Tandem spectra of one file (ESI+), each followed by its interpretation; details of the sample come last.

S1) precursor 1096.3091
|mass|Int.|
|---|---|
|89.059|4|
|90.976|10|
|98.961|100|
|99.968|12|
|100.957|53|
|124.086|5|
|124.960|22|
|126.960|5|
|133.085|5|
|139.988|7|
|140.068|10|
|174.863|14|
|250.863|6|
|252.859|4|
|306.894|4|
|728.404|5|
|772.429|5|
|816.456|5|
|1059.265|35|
Low-mass fragments fit 133.085 C6H13O3+, 124.086 C6H10N3+. RT = 382 s

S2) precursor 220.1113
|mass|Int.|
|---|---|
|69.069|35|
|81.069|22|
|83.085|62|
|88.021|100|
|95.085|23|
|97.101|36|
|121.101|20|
Low-mass fragments fit 97.101 C7H13+, 95.085 C7H11+, 83.085 C6H11+. RT = 371 s

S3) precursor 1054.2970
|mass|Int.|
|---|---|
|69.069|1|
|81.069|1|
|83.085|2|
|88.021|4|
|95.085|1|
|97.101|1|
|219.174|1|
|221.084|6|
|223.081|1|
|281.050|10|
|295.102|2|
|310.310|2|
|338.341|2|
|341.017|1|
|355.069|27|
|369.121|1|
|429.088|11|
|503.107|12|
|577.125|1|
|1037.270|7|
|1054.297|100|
Mass differences fit NH3 to 1037.270. Low-mass fragments fit 83.085 C6H11+. RT = 371 s

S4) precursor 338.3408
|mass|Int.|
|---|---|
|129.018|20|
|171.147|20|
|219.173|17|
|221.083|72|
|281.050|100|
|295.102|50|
Reads as siloxane background ion. Confidence 0.95. RT = 363 s

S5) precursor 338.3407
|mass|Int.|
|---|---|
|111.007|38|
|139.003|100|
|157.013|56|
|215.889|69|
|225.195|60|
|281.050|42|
Ion formula C22H44NO+; adduct and structure open. A better scan would help confirm this. Some main peaks are unassigned, so the spectrum may be mixed. RT = 328 s

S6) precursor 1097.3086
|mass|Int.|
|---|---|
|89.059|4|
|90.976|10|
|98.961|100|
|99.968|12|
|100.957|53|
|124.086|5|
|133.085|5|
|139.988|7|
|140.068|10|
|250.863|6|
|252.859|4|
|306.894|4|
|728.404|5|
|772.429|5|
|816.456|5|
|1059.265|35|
Low-mass fragments fit 133.085 C6H13O3+, 124.086 C6H10N3+. RT = 381 s

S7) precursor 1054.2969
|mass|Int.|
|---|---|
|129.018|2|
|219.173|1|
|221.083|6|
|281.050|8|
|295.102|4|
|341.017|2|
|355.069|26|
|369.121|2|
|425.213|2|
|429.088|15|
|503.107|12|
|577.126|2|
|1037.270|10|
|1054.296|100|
Mass differences fit NH3 to 1037.270. Low-mass fragments fit 129.018 C5H5O4+. RT = 364 s

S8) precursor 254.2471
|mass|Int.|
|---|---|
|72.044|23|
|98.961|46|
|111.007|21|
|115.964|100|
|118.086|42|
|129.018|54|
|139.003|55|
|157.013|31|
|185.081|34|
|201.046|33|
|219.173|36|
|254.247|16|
Ion formula C16H32NO+; adduct and structure open. A better scan would help confirm this. Some main peaks are unassigned, so the spectrum may be mixed. RT = 326 s

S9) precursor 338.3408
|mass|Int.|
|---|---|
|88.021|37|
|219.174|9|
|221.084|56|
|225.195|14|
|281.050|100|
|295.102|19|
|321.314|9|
Reads as siloxane background ion. Confidence 0.95. RT = 370 s

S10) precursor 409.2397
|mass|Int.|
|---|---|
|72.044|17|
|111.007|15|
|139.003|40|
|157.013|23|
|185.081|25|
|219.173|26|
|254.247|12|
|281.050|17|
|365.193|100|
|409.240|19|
Low-mass fragments fit 157.013 C6H5O5+, 111.007 C5H3O3+. RT = 327 s

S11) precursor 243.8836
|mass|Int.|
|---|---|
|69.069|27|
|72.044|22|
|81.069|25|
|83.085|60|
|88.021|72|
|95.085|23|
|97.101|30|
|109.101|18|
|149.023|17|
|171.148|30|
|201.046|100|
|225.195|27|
Reads as inorganic or metal-containing ion. A better scan would help confirm this. Confidence 0.78. RT = 379 s

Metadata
MS platform: SYNAPT G2-Si
Run details: run type: blank; method: SYNAPT G2-Si, ion mobility LC-MS
Study: Evaluation of Ion Mobility Spectrometry for Improving Constitutional Assignment in Natural Products Mixtures
